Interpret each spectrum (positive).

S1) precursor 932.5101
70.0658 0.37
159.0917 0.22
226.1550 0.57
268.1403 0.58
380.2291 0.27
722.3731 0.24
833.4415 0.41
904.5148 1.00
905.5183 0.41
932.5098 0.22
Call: C45H66N13O9+; most likely C45H65N13O9 as [M+H]+. No structure assigned. Eluted at 14.0 min.
Fragment ions: 70.0658 C4H8N+ | 159.0917 C10H11N2+ | 226.1550 C11H20N3O2+ | 833.4415 C40H57N12O8+ (loss of C5H9NO) | 904.5148 C44H66N13O8+ (loss of CO) | 932.5098 C45H66N13O9+ (precursor)

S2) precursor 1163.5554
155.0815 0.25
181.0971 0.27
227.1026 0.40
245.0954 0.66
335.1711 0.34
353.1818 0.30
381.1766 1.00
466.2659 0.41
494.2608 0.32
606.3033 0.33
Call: No confident match or formula. Eluted at 14.1 min.

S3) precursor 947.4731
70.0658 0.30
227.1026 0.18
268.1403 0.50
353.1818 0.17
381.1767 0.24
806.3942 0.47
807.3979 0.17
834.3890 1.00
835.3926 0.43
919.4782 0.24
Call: Neutral losses: CO to 919.4782. Low-mass fragments fit 70.0658 C4H8N+. Eluted at 14.4 min.

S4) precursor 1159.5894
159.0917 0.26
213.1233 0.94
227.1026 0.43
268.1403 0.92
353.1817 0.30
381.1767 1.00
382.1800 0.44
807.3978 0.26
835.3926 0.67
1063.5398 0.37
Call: Low-mass fragments fit 159.0917 C10H11N2+. Eluted at 14.4 min.

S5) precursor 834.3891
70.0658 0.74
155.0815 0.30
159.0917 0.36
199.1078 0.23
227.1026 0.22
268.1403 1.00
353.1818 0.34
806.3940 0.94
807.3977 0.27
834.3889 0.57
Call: Low-mass fragments fit 159.0917 C10H11N2+, 70.0658 C4H8N+. Eluted at 14.4 min.

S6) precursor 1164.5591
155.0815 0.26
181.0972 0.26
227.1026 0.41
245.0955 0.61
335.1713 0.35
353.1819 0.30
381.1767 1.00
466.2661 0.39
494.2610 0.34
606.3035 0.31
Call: No confident match or formula. Eluted at 14.6 min.

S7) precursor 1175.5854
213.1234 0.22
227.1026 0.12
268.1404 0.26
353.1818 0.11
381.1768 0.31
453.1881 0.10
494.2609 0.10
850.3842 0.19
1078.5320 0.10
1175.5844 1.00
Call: No annotation. Eluted at 14.6 min.

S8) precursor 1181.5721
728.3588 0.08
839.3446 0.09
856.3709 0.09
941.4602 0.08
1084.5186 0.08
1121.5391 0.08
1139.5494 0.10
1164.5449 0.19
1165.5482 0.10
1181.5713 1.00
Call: Unknown. Eluted at 15.0 min.

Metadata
Organism: Vipera
Mass spectrometer: Q Exactive HF
Preparation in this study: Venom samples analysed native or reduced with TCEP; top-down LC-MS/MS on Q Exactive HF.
Run details: material: venom; treatment: reduced with TCEP
Title: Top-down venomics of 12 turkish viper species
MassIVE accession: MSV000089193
